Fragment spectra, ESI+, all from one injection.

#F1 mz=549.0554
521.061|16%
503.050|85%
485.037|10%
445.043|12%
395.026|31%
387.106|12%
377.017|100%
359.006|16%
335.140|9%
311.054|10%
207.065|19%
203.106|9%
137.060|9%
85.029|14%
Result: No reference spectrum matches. Formula: undetermined. Mass differences fit CO to 521.061, CH2O2 to 503.050. By mass alone: 85.029 C4H5O2+. It comes off at 274 s.

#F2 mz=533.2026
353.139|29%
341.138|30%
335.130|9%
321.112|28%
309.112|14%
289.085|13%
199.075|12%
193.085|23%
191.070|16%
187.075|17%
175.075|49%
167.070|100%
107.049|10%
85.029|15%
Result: [M+H-H2O]+ of C27H34O12; a weak lead is COc1cc(C2Oc3c(OC)cc(C=CCO)cc3C2COC2OC(CO)C(O)C(O)C2O)cc(OC)c1O or something close to it. Class: 2-arylbenzofuran flavonoids. It comes off at 281 s.
Annotated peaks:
  85.029 C4H5O2+
  107.049 C7H7O+
  167.070 C9H11O3+
  175.075 C11H11O2+
  187.075 C12H11O2+
  191.070 C11H11O3+
  193.085 C11H13O3+
  199.075 C13H11O2+
  289.085 C19H13O3+
  309.112 C19H17O4+
  321.112 C20H17O4+
  335.130 C21H19O4+ (C6H14O7 lost)
  341.138 C20H21O5+ (C7H12O6 lost)
  353.139 C21H21O5+ (C6H12O6 lost)

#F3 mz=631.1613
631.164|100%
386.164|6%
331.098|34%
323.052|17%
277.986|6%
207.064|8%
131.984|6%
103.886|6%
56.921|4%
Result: Best ion formula, uncertain: C28H32NaO15+. It comes off at 285 s.
Annotated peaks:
  207.064 C9H12NaO4+
  323.052 C16H12NaO6+
  331.098 C21H15O4+
  631.164 C28H32NaO15+ precursor
Ranked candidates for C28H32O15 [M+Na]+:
  4',5,7-trihydroxy-3-methoxyflavone-7-O-rutinoside, COc1c(-c2ccc(O)cc2)oc2cc(OC3OC(COC4OC(C)C(O)C(O)C4O)C(O)C(O)C3O)cc(O)c2c1=O: 0.22
  COc1ccc(-c2oc3cc(OC4OC(CO)C(O)C(O)C4OC4OC(C)C(O)C(O)C4O)cc(O)c3c(=O)c2O)cc1: 0.10
  COc1cc(O)c2c(=O)c(OC3OC(CO)C(O)C(O)C3OC3OC(C)C(O)C(O)C3O)c(-c3cccc(O)c3)oc2c1: 0.04
  COc1ccc(-c2cc(=O)c3c(O)cc(OC4OC(C)C(OCC5OC(O)C(O)C(O)C5O)C(O)C4O)cc3o2)cc1O: 0.04
  Hispidulin 7-O-neohesperidoside, COc1c(OC2OC(COC3OC(C)C(O)C(O)C3O)C(O)C(O)C2O)cc2oc(-c3ccc(O)cc3)cc(=O)c2c1O: 0.03
  not listed: 0.57

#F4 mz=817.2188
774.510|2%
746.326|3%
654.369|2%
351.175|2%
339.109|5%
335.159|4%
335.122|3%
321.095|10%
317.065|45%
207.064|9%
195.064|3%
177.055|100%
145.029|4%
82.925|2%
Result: [M+H]+ of C38H40O20; a weak lead is COc1cc(C=CC(=O)OCC2OC(OC3C(Oc4c(-c5ccc(O)c(OC)c5)oc5cc(O)cc(O)c5c4=O)OC(CO)C(O)C3O)C(O)C(O)C2O)ccc1O or something close to it. Class: Flavonoids. It comes off at 288 s.
Annotated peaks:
  177.055 C10H9O3+
  207.064 C11H11O4+
  317.065 C16H13O7+
  339.109 C16H19O8+
Ranked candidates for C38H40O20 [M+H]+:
  COc1cc(C=CC(=O)OCC2OC(OC3C(Oc4c(-c5ccc(O)c(OC)c5)oc5cc(O)cc(O)c5c4=O)OC(CO)C(O)C3O)C(O)C(O)C2O)ccc1O: 0.17
  COc1cc(C=CC(=O)OCC2OC(Oc3c(-c4ccc(O)c(OC)c4)oc4cc(O)cc(O)c4c3=O)C(OC3OC(CO)C(O)C(O)C3O)C(O)C2O)ccc1O (in silico): 0.03
  COc1cc(C=CC(=O)OCC2OC(Oc3c(-c4ccc(O)c(OC)c4)oc4cc(OC5OC(CO)C(O)C(O)C5O)cc(O)c4c3=O)C(O)C(O)C2O)ccc1O (in silico): 0.03
  not listed: 0.77

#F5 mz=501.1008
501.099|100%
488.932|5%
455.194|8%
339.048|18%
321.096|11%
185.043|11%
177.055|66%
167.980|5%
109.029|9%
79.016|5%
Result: [M+Na]+ of C22H22O12; probably Isorhamnetin-3-O-glucoside, COc1cc(-c2oc3cc(O)cc(O)c3c(=O)c2OC2OC(CO)C(O)C(O)C2O)ccc1O or a near isomer. Class: Flavonoids. It comes off at 292 s.
Annotated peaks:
  79.016 C3H4NaO+
  109.029 C6H5O2+
  177.055 C10H9O3+
  185.043 C6H10NaO5+
  339.048 C16H12NaO7+ (C6H10O5 lost)
  501.099 C22H22NaO12+ precursor
Ranked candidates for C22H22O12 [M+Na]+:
  Rhamnetin 3-galactoside, COc1cc(O)c2c(=O)c(OC3OC(CO)C(O)C(O)C3O)c(-c3ccc(O)c(O)c3)oc2c1: 0.13
  Isorhamnetin-3-O-glucoside, COc1cc(-c2oc3cc(O)cc(O)c3c(=O)c2OC2OC(CO)C(O)C(O)C2O)ccc1O: 0.12
  not listed: 0.75

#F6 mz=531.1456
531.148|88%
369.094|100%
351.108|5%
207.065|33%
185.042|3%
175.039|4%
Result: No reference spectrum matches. Candidate ion formulas, none certain: C24H28NaO12+ (score 0.27, explains 85%). Mass differences fit C6H10O5 to 369.094. It comes off at 293 s.

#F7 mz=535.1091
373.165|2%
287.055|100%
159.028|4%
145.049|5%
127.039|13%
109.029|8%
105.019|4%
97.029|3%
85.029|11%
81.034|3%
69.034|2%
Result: [M+H]+ of C24H22O14; probably UNII-Y21Y84KXUM, O=C(O)CC(=O)OCC1OC(Oc2c(-c3ccc(O)cc3)oc3cc(O)cc(O)c3c2=O)C(O)C(O)C1O or a near isomer. Class: Flavonoids. It comes off at 300 s.
Annotated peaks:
  85.029 C4H5O2+
  109.029 C6H5O2+
  127.039 C6H7O3+
  145.049 C6H9O4+
  159.028 C6H7O5+
  287.055 C15H11O6+
Ranked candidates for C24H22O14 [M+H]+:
  UNII-Y21Y84KXUM, O=C(O)CC(=O)OCC1OC(Oc2c(-c3ccc(O)cc3)oc3cc(O)cc(O)c3c2=O)C(O)C(O)C1O: 0.76
  not listed: 0.24

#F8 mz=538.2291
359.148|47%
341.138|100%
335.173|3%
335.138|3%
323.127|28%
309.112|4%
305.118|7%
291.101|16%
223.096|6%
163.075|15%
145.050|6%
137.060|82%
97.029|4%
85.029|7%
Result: [M+NH4]+ of C26H32O11; a weak lead is Matairesinoside, COc1cc(CC2COC(=O)C2Cc2ccc(OC3OC(CO)C(O)C(O)C3O)c(OC)c2)ccc1O or something close to it. Class: Lignan glycosides. It comes off at 301 s.
Annotated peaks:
  85.029 C4H5O2+
  137.060 C8H9O2+
  145.050 C6H9O4+
  163.075 C10H11O2+
  223.096 C12H15O4+
  291.101 C19H15O3+
  341.138 C20H21O5+ (C6H15NO6 lost)
  359.148 C20H23O6+ (C6H13NO5 lost)
Ranked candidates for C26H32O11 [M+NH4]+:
  Matairesinoside, COc1cc(CC2COC(=O)C2Cc2ccc(OC3OC(CO)C(O)C(O)C3O)c(OC)c2)ccc1O: 0.53
  Styraxlignolide d, COc1cc(CC2C(=O)OCC2Cc2ccc(OC3OC(CO)C(O)C(O)C3O)c(OC)c2)ccc1O: 0.08
  not listed: 0.39

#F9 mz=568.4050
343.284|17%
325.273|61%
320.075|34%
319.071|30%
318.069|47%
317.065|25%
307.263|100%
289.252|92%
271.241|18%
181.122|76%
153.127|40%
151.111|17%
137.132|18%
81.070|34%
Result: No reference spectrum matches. Formula: undetermined. By mass alone: 137.132 C10H17+, 81.070 C6H9+. It comes off at 302 s.

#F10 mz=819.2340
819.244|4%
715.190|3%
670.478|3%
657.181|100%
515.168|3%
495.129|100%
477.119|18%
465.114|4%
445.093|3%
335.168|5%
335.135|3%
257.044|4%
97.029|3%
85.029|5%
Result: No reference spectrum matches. Formula: undetermined. Mass differences fit C6H10O5 to 657.181, C12H20O10 to 495.129. It comes off at 302 s.

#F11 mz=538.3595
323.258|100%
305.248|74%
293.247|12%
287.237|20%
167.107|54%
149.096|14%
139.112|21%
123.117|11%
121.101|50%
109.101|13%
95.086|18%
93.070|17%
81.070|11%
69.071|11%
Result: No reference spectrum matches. Formula: undetermined. By mass alone: 123.117 C9H15+, 121.101 C9H13+, 109.101 C8H13+, 95.086 C7H11+, 93.070 C7H9+, 81.070 C6H9+, 69.071 C5H9+. It comes off at 309 s.

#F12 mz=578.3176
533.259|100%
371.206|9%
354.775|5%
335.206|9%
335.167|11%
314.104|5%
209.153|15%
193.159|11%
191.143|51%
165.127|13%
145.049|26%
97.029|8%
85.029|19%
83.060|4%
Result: Best ion formula, uncertain: C27H48NO12+. A better scan would help confirm this. It comes off at 321 s.
Annotated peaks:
  85.029 C4H5O2+
  97.029 C5H5O2+
  145.049 C6H9O4+
  165.127 C11H17O+
  191.143 C13H19O+
  193.159 C13H21O+
  209.153 C13H21O2+
  335.206 C16H31O7+
  371.206 C19H31O7+
  533.259 C25H41O12+ (C2H7N lost)

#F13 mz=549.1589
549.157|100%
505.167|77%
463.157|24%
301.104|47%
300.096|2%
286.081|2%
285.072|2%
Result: C24H30NaO13+; most likely C24H30O13 as [M+Na]+. No structure assigned. It comes off at 331 s.
Annotated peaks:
  301.104 C15H18NaO5+
  463.157 C21H28NaO10+ (C3H2O3 lost)
  505.167 C23H30NaO11+ (CO2 lost)
  549.157 C24H30NaO13+ precursor

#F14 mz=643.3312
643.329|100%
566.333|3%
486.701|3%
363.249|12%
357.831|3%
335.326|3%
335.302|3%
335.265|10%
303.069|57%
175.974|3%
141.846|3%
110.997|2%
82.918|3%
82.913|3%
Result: Best ion formula, uncertain: C30H52NaO13+. A better scan would help confirm this. It comes off at 343 s.
Annotated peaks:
  303.069 C10H16NaO9+
  643.329 C30H52NaO13+ precursor

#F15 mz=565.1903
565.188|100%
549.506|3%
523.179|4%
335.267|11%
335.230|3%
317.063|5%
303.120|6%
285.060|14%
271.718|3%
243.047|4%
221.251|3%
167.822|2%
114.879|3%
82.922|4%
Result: Best ion formula, uncertain: C25H34NaO13+. It comes off at 350 s.

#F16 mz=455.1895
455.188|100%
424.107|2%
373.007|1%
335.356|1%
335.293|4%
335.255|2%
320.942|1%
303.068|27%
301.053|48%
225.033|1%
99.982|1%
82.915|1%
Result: Best ion formula, uncertain: C20H32NaO10+. It comes off at 355 s.
Annotated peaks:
  301.053 C10H14NaO9+ (C10H18O lost)
  303.068 C10H16NaO9+ (C10H16O lost)
  455.188 C20H32NaO10+ precursor

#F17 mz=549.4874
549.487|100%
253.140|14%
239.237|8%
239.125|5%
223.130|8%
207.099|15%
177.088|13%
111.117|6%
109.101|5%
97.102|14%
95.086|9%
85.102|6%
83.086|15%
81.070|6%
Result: The ion is C35H65O4+. A better scan would help confirm this. It comes off at 448 s.
Annotated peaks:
  81.070 C6H9+
  83.086 C6H11+
  85.102 C6H13+
  95.086 C7H11+
  97.102 C7H13+
  109.101 C8H13+
  111.117 C8H15+
  239.237 C16H31O+
  549.487 C35H65O4+ precursor

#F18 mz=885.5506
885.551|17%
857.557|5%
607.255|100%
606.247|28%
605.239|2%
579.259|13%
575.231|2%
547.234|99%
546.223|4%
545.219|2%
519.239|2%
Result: [M+H]+ of C55H72N4O6; a weak lead is Pheophytin-b, C=Cc1c(C)c2cc3nc(c4c5[nH]c(cc6nc(cc1[nH]2)C(C=O)=C6CC)c(C)c5C(=O)C4C(=O)OC)C(CCC(=O)OCC=C(C)CCCC(C)CCCC(C)CCCC(C)C)C3C or something close to it. Class: Tetrapyrroles and derivatives. It comes off at 455 s.
Annotated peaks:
  547.234 C33H31N4O4+
  579.259 C34H35N4O5+
  606.247 C35H34N4O6+•
  607.255 C35H35N4O6+
  857.557 C54H73N4O5+ (CO lost)
  885.551 C55H73N4O6+ precursor
Ranked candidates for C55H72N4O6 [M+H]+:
  Pheophytin-b, C=Cc1c(C)c2cc3nc(c4c5[nH]c(cc6nc(cc1[nH]2)C(C=O)=C6CC)c(C)c5C(=O)C4C(=O)OC)C(CCC(=O)OCC=C(C)CCCC(C)CCCC(C)CCCC(C)C)C3C: 0.67
  not listed: 0.33

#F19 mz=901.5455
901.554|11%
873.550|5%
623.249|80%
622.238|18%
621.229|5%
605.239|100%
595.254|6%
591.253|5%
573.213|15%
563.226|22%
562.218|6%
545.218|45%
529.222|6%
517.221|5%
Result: Best ion formula, uncertain: C55H73N4O7+. It comes off at 465 s.
Annotated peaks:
  517.221 C31H33O7+
  545.218 C33H29N4O4+
  573.213 C34H29N4O5+
  591.253 C36H35N2O6+
  595.254 C34H35N4O6+
  605.239 C35H33N4O6+
  623.249 C35H35N4O7+
  873.550 C54H73N4O6+ (CO lost)
  901.554 C55H73N4O7+ precursor
Ranked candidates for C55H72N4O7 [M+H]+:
  C=Cc1c(C)c2cc3nc(c4c5[nH]c(cc6nc(cc1[nH]2)C(C=O)=C6CC)c(C)c5C(=O)C4(O)C(=O)OC)C(CCC(=O)OCC=C(C)CCCC(C)CCCC(C)CCCC(C)C)C3C: 0.43
  not listed: 0.57

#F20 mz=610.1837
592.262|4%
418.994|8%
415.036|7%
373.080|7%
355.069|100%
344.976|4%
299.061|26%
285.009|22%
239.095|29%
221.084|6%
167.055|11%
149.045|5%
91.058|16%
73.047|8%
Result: Reads as siloxane background ion. It comes off at 476 s.

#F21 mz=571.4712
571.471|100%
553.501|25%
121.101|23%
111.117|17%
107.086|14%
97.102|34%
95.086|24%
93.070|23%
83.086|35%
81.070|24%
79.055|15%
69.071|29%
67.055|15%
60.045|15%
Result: Best ion formula, uncertain: C37H63O4+. It comes off at 480 s.
Annotated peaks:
  67.055 C5H7+
  69.071 C5H9+
  79.055 C6H7+
  81.070 C6H9+
  83.086 C6H11+
  93.070 C7H9+
  95.086 C7H11+
  97.102 C7H13+
  107.086 C8H11+
  111.117 C8H15+
  121.101 C9H13+
  571.471 C37H63O4+ precursor

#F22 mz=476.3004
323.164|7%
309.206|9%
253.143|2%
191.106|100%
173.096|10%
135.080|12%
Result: [M+NH4]+ of C27H38O6, probably CCCCOCCOCC(O)COc1ccc(C(C)(C)c2ccc(OCC3CO3)cc2)cc1. Class: Benzene and substituted derivatives. It comes off at 483 s.
Annotated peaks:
  135.080 C9H11O+
  173.096 C12H13O+
  191.106 C12H15O2+ (*C(C)(C)c1ccc(OCC2CO2)cc1)
  309.206 C18H29O4+ (*C(C)(C)c1ccc(OCC(O)COCCOCCCC)cc1)
Ranked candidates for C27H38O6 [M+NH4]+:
  CCCCOCCOCC(O)COc1ccc(C(C)(C)c2ccc(OCC3CO3)cc2)cc1: 0.78
  not listed: 0.22

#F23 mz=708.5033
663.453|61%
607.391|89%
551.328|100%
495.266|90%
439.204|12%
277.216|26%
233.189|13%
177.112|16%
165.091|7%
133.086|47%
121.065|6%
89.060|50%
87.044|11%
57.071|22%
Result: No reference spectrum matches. Formula: undetermined. By mass alone: 121.065 C8H9O+, 89.060 C4H9O2+, 87.044 C4H7O2+, 57.071 C4H9+. Often a marker: 89.060 (polyethylene glycol unit); isomers are possible. It comes off at 488 s.

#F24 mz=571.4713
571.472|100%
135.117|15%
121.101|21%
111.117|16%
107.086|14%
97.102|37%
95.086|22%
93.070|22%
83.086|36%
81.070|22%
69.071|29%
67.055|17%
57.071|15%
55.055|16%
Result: Best ion formula, uncertain: C37H63O4+. It comes off at 500 s.
Annotated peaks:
  55.055 C4H7+
  57.071 C4H9+
  67.055 C5H7+
  69.071 C5H9+
  81.070 C6H9+
  83.086 C6H11+
  93.070 C7H9+
  95.086 C7H11+
  97.102 C7H13+
  107.086 C8H11+
  111.117 C8H15+
  121.101 C9H13+
  135.117 C10H15+
  571.472 C37H63O4+ precursor

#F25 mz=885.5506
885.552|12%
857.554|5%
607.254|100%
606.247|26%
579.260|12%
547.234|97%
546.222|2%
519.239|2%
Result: [M+H]+ of C55H72N4O6; a weak lead is Pheophytin-b, C=Cc1c(C)c2cc3nc(c4c5[nH]c(cc6nc(cc1[nH]2)C(C=O)=C6CC)c(C)c5C(=O)C4C(=O)OC)C(CCC(=O)OCC=C(C)CCCC(C)CCCC(C)CCCC(C)C)C3C or something close to it. Class: Tetrapyrroles and derivatives. It comes off at 500 s.
Annotated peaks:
  547.234 C33H31N4O4+
  579.260 C34H35N4O5+
  606.247 C35H34N4O6+•
  607.254 C35H35N4O6+
  885.552 C55H73N4O6+ precursor
Ranked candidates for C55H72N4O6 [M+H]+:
  Pheophytin-b, C=Cc1c(C)c2cc3nc(c4c5[nH]c(cc6nc(cc1[nH]2)C(C=O)=C6CC)c(C)c5C(=O)C4C(=O)OC)C(CCC(=O)OCC=C(C)CCCC(C)CCCC(C)CCCC(C)C)C3C: 0.67
  not listed: 0.33

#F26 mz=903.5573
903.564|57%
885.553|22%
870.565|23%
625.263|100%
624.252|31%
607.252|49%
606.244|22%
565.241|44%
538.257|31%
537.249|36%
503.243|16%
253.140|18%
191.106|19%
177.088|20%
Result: [M+H]+ of C55H74N4O7; a weak lead is C=Cc1c(C)c2cc3nc(c4c5nc(cc6[nH]c(cc1[nH]2)c(C)c6CC)C(C)=C5C(=O)OC4(O)C(=O)OC)C(CCC(=O)OCC=C(C)CCCC(C)CCCC(C)CCCC(C)C)C3C or something close to it. It comes off at 501 s.
Annotated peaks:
  191.106 C12H15O2+
  253.140 C9H21N2O6+
  537.249 C32H33N4O4+
  625.263 C35H37N4O7+
  885.553 C55H73N4O6+ (H2O lost)
  903.564 C55H75N4O7+ precursor
Ranked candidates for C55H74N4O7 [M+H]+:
  C=Cc1c(C)c2cc3nc(c4c5nc(cc6[nH]c(cc1[nH]2)c(C)c6CC)C(C)=C5C(=O)OC4(O)C(=O)OC)C(CCC(=O)OCC=C(C)CCCC(C)CCCC(C)CCCC(C)C)C3C: 0.59
  not listed: 0.41

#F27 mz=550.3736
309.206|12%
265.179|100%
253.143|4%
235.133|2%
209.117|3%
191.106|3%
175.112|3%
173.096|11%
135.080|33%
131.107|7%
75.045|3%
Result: Tentatively CCCCOCCOCC(O)COc1ccc(C(C)(C)c2ccc(OCC(O)COCCCC)cc2)cc1 (C31H48O7, [M+NH4]+). Class: Benzene and substituted derivatives. It comes off at 501 s.
Annotated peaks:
  131.107 C7H15O2+
  135.080 C9H11O+
  173.096 C12H13O+
  253.143 C14H21O4+
  265.179 C16H25O3+
  309.206 C18H29O4+
Ranked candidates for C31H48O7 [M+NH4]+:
  CCCCOCCOCC(O)COc1ccc(C(C)(C)c2ccc(OCC(O)COCCCC)cc2)cc1: 0.65
  CC(C)COCCOCC(O)COc1ccc(C(C)(C)c2ccc(OCC(O)COCC(C)C)cc2)cc1 (in silico): 0.03
  not listed: 0.32

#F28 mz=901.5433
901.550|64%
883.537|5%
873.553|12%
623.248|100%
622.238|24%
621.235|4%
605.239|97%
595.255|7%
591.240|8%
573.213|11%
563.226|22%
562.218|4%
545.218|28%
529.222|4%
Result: Best ion formula, uncertain: C55H73N4O7+. It comes off at 504 s.
Annotated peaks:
  545.218 C33H29N4O4+
  573.213 C34H29N4O5+
  591.240 C37H35O7+
  595.255 C34H35N4O6+
  605.239 C35H33N4O6+
  621.235 C35H33N4O7+
  623.248 C35H35N4O7+
  873.553 C54H73N4O6+ (CO lost)
  883.537 C55H71N4O6+ (H2O lost)
  901.550 C55H73N4O7+ precursor
Ranked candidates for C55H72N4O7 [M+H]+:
  C=CC1=C(C)C2=NC1=CC1=NC(=C(CC)C1=CO)C=c1[nH]c3c(c1C)C(=O)C(O)(C(=O)OC)C=3C1=NC(=C2)C(C)C1CCC(=O)OCC=C(C)CCCC(C)CCCC(C)CCCC(C)C: 0.50
  not listed: 0.50

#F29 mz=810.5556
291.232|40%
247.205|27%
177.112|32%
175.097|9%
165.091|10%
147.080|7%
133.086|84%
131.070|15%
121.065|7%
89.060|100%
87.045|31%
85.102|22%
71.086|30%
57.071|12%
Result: [M+NH4]+ of C41H76O14; a weak lead is CCCCCCCCCc1ccc(OCCOCCOCCOCCOCCOCCOCCOCCOCCOCCOCCOCCOCCO)cc1 or something close to it. It comes off at 505 s.
Annotated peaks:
  57.071 C4H9+
  71.086 C5H11+
  85.102 C6H13+
  87.045 C4H7O2+
  89.060 C4H9O2+
  121.065 C8H9O+
  131.070 C6H11O3+
  133.086 C6H13O3+
  147.080 C10H11O+
  165.091 C10H13O2+
  175.097 C8H15O4+
  177.112 C8H17O4+
  247.205 C17H27O+
  291.232 C19H31O2+
Ranked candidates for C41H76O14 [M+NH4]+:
  CCCCCCCCCc1ccc(OCCOCCOCCOCCOCCOCCOCCOCCOCCOCCOCCOCCOCCO)cc1: 0.23
  CCCCCCC(C)(C)c1ccc(OCCOCCOCCOCCOCCOCCOCCOCCOCCOCCOCCOCCOCCO)cc1: 0.05
  CCC(C)CCC(CC)c1ccc(OCCOCCOCCOCCOCCOCCOCCOCCOCCOCCOCCOCCOCCO)cc1: 0.05
  CCCCCC(C)(CC)c1ccc(OCCOCCOCCOCCOCCOCCOCCOCCOCCOCCOCCOCCOCCO)cc1: 0.03
  not listed: 0.64

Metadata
Organism or sample type: Schoenoplectus pungens
Mass spectrometer: Orbitrap Fusion
Study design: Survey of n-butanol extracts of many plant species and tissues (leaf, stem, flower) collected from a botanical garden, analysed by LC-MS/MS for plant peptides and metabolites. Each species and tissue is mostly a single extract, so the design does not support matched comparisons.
Setting: botanical garden, adult live plants
Material: leaf
Title: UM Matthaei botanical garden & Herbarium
Tags: Plant peptides
